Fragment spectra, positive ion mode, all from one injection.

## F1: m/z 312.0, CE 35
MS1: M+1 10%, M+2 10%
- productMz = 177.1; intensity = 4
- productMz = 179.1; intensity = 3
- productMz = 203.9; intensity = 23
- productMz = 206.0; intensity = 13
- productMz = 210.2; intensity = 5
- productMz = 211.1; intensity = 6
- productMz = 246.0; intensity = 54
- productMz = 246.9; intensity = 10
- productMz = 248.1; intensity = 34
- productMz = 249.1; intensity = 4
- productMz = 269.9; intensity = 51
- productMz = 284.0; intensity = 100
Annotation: Reads as inorganic or metal-containing ion. A better scan would help confirm this. Elutes at 1.9 min.

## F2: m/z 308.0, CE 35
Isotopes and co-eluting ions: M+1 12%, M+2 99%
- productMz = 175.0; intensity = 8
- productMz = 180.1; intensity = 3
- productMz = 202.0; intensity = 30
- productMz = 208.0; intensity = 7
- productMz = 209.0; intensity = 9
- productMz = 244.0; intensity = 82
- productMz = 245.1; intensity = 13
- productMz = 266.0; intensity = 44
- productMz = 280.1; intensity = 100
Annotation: Reads as inorganic or metal-containing ion. A better scan would help confirm this. Elutes at 1.9 min.

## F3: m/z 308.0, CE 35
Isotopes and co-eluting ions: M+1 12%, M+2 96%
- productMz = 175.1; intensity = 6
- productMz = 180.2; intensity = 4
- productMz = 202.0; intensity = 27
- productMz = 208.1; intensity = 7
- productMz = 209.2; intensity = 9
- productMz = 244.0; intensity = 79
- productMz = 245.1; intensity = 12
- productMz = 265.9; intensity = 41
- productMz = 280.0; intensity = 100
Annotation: Reads as inorganic or metal-containing ion. A better scan would help confirm this. Elutes at 1.9 min.

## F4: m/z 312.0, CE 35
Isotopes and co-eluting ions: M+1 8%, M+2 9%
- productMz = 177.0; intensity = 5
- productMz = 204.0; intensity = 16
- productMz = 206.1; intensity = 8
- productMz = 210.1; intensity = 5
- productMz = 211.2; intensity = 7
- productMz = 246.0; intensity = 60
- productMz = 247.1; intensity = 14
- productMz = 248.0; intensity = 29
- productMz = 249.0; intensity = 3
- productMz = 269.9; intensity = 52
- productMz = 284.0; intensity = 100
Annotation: Reads as inorganic or metal-containing ion. A better scan would help confirm this. Elutes at 1.9 min.

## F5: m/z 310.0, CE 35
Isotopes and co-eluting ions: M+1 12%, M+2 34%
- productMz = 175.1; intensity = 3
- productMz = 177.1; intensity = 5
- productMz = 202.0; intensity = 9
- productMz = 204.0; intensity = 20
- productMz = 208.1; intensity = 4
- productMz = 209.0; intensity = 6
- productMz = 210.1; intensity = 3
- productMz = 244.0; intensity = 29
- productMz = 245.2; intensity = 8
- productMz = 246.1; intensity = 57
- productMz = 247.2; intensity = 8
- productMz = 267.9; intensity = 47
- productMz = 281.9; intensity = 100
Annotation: Reads as inorganic or metal-containing ion. A better scan would help confirm this. Elutes at 1.9 min.

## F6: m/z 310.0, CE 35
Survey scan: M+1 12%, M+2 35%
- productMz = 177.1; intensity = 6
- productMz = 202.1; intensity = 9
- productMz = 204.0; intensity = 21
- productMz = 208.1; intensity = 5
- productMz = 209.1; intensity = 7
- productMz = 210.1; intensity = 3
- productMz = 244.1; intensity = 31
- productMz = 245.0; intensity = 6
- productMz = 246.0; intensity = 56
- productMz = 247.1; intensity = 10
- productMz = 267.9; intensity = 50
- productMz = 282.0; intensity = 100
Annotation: Reads as inorganic or metal-containing ion. A better scan would help confirm this. Elutes at 1.9 min.

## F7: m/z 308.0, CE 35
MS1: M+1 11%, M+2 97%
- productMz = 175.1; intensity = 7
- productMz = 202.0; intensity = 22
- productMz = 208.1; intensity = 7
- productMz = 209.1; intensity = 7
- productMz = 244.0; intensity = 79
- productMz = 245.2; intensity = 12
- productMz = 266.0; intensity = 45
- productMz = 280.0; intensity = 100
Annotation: Reads as inorganic or metal-containing ion. A better scan would help confirm this. Elutes at 1.8 min.

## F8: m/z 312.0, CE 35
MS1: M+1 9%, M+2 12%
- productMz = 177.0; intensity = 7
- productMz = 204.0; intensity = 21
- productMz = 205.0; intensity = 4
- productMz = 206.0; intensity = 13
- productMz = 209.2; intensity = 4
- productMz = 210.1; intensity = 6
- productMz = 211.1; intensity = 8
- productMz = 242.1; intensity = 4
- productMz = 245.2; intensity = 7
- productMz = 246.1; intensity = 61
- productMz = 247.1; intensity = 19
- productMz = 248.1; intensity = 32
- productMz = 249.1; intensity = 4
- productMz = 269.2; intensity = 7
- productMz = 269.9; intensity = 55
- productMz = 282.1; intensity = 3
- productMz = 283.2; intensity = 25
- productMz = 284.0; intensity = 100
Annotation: Reads as inorganic or metal-containing ion. A better scan would help confirm this. Elutes at 1.9 min.

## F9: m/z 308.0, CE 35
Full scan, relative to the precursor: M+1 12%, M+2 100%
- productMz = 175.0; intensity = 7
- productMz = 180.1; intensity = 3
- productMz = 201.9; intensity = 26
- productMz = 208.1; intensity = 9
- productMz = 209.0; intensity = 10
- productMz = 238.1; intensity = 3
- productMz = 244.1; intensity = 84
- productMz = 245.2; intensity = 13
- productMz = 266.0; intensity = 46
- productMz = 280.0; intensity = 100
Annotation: Reads as inorganic or metal-containing ion. A better scan would help confirm this. Elutes at 1.9 min.

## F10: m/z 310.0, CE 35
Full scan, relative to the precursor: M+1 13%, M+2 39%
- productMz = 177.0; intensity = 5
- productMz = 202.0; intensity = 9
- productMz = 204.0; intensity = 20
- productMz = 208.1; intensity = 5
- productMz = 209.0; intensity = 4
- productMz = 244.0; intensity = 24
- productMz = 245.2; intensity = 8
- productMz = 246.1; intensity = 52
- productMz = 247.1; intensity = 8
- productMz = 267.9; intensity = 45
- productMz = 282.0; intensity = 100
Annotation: Reads as inorganic or metal-containing ion. A better scan would help confirm this. Elutes at 1.9 min.

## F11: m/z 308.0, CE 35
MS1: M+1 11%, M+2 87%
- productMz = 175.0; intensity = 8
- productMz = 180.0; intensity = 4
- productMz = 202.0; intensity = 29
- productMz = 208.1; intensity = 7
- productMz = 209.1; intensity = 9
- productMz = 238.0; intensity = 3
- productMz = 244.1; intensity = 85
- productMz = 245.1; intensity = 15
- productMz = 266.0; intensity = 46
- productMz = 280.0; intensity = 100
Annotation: Reads as inorganic or metal-containing ion. A better scan would help confirm this. Elutes at 1.9 min.

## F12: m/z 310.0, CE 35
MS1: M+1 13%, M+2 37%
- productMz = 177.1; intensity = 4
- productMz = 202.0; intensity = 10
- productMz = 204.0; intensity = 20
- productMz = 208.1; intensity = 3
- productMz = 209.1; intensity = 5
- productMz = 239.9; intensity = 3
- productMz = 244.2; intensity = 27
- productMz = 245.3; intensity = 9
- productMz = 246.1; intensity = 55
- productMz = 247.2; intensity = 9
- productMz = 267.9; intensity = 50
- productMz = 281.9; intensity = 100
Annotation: Reads as inorganic or metal-containing ion. A better scan would help confirm this. Elutes at 1.9 min.

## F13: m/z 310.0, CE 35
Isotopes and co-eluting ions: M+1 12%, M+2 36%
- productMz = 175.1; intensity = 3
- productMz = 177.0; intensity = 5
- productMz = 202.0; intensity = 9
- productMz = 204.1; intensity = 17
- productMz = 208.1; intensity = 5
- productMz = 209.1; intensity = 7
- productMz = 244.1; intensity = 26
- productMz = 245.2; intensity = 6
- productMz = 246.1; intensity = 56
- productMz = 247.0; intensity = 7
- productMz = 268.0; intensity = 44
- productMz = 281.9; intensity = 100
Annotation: Reads as inorganic or metal-containing ion. A better scan would help confirm this. Elutes at 1.8 min.

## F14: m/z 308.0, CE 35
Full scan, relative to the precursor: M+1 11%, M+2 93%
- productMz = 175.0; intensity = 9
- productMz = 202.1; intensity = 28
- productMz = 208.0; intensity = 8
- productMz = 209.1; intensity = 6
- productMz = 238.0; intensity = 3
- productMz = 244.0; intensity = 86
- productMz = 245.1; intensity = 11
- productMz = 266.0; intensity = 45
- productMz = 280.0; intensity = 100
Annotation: Reads as inorganic or metal-containing ion. A better scan would help confirm this. Elutes at 1.9 min.

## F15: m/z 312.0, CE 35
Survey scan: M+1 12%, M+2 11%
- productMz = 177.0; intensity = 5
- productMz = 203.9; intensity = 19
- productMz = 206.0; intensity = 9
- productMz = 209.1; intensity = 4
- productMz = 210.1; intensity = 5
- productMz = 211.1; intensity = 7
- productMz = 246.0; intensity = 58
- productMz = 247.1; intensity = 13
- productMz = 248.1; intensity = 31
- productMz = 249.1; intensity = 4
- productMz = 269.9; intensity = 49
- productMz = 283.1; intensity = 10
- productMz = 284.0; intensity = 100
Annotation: Reads as inorganic or metal-containing ion. A better scan would help confirm this. Elutes at 1.9 min.

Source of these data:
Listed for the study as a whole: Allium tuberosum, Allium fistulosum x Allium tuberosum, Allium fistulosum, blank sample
Acquired on: LTQ-FT (Thermo Fisher Scientific)
Sample metadata: organism: Allium tuberosum; tissue: leaf; cultivar: Kinumidori
Dataset: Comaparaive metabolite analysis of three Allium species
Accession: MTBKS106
